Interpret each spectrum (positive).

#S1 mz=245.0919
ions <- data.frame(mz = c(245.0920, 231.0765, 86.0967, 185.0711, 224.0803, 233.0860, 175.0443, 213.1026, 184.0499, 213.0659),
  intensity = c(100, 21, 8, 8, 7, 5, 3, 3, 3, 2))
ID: C13H13N2O3+; most likely C13H12N2O3 as [M+H]+. No structure assigned. Estimated probability 0.85. tR 382 s.
Annotated peaks: 245.0920 precursor; 231.0765 C12H11N2O3+ (CH2 lost); 213.0659 C12H9N2O2+ (CH4O lost); 185.0711 C11H9N2O+ (C2H4O2 lost)

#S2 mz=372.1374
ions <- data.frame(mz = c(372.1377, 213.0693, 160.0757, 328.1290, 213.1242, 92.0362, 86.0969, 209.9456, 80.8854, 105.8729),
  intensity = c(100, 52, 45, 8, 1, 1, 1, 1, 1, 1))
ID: Best ion formula, uncertain: C19H22N3O3S+. Estimated probability 0.65. tR 383 s.
Ranked candidates for C19H21N3O3S [M+H]+: Cc1nc(C(=O)N2CCOCC2)sc1C1(C)CC(c2ccccc2)=NO1, p=0.37; other, p=0.63
Annotated peaks: 372.1377 precursor; 160.0757 C10H10NO+

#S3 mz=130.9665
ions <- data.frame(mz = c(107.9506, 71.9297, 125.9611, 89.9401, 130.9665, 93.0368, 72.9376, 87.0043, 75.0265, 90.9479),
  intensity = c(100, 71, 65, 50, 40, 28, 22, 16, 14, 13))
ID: Reads as inorganic or metal-containing ion. Estimated probability 0.80. tR 385 s.

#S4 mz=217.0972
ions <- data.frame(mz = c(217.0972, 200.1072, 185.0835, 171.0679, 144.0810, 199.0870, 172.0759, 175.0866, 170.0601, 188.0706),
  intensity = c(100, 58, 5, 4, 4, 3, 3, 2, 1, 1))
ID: Best ion formula, uncertain: C12H13N2O2+. tR 385 s.

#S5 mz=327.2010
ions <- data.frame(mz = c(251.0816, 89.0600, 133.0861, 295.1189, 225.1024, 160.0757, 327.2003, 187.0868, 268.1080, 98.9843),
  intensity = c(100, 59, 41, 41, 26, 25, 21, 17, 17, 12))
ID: Best ion formula, uncertain: C14H31O8+. tR 389 s.

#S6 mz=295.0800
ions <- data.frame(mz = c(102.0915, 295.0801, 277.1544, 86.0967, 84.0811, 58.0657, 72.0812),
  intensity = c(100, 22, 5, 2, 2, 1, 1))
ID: Small ions: 102.0915 C5H12NO+. Candidate ion formulas, none certain: C8H16N4O6P+ (87% of fragment height). tR 390 s.

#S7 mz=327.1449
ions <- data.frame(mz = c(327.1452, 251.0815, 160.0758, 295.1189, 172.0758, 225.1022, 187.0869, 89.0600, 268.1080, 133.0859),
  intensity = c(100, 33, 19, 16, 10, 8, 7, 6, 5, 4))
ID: Best ion formula, uncertain: C17H19N4O3+. Estimated probability 0.56. tR 390 s.
Annotated peaks: 327.1452 precursor; 295.1189 C16H15N4O2+ (CH4O lost); 268.1080 C15H14N3O2+ (C2H5NO lost); 251.0815 C15H11N2O2+ (C2H8N2O lost); 225.1022 C14H13N2O+ (C3H6N2O2 lost); 187.0869 C11H11N2O+ (C6H8N2O2 lost); 172.0758 C11H10NO+ (C6H9N3O2 lost); 160.0758 C10H10NO+ (C7H9N3O2 lost)

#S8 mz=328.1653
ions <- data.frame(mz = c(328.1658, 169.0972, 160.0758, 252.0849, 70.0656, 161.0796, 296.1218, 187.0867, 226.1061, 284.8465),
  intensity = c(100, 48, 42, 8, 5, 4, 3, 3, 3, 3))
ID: Candidate ion formulas, none certain: C18H22N3O3+ (65% of fragment height). If right, neutral C18H21N3O3, [M+H]+. Under C18H22N3O3+: main product ions: 187.0867 C11H11N2O+, 169.0972 C8H13N2O2+, 160.0758 C10H10NO+, 70.0656 C4H8N+. tR 390 s.

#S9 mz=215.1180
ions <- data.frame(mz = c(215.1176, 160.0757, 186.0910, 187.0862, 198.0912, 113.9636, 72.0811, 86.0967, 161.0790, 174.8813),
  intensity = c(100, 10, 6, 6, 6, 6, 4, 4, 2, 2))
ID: Best ion formula, uncertain: C13H15N2O+. Estimated probability 0.87. tR 391 s.
Annotated peaks: 215.1176 precursor; 198.0912 C13H12NO+ (NH3 lost); 187.0862 C11H11N2O+ (C2H4 lost); 186.0910 C12H12NO+ (CH3N lost); 160.0757 C10H10NO+ (C3H5N lost); 72.0811 C4H10N+ (C9H5NO lost)

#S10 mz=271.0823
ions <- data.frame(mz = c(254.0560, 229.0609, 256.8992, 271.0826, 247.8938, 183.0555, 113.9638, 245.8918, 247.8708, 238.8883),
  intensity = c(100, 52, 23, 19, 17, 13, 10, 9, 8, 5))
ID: C13H11N4O3+; most likely C13H10N4O3 as [M+H]+. No structure assigned. Estimated probability 0.81. tR 392 s.
Annotated peaks: 271.0826 precursor; 254.0560 C13H8N3O3+ (NH3 lost); 229.0609 C12H9N2O3+ (CH2N2 lost); 183.0555 C11H7N2O+ (C2H4N2O2 lost)

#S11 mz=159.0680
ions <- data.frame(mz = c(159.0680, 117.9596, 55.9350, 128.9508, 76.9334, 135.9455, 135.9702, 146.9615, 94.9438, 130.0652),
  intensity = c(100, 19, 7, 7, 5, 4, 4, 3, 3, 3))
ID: Small ions: 130.0652 C9H8N+. tR 394 s.

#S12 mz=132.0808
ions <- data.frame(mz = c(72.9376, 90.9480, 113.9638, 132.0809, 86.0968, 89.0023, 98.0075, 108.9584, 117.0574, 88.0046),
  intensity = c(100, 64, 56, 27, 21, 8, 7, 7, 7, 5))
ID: Best ion formula, uncertain: C9H10N+. Much of the strong signal is not assigned to this ion. tR 394 s.

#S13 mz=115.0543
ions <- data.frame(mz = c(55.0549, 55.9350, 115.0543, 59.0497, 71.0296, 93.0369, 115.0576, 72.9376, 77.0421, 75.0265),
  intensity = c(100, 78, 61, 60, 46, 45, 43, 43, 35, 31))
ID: No confident match or formula. tR 394 s.

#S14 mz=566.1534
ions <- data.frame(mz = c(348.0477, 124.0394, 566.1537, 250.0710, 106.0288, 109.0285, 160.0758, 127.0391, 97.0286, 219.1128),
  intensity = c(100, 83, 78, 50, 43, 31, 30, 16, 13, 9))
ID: Small ions: 127.0391 C6H7O3+, 124.0394 C6H6NO2+, 109.0285 C6H5O2+, 97.0286 C5H5O2+. tR 395 s.

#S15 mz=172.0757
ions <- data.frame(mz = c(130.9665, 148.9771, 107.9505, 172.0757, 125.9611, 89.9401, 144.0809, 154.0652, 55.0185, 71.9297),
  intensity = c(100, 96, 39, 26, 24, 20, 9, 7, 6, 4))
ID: Ion formula C11H10NO+; adduct and structure open. This ion alone may not settle the call. Much of the strong signal is not assigned to this ion. tR 398 s.

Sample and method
Organism or sample type: Caenorhabditis elegans
Mass spectrometer: Q Exactive HF
Sample metadata: strain: N2 (wild type); material: worm body (endo-metabolome); genotype: wild type; method: positive mode, MS2 top10
Project: Serotonin biosynthesis and metabolism in C. elegans
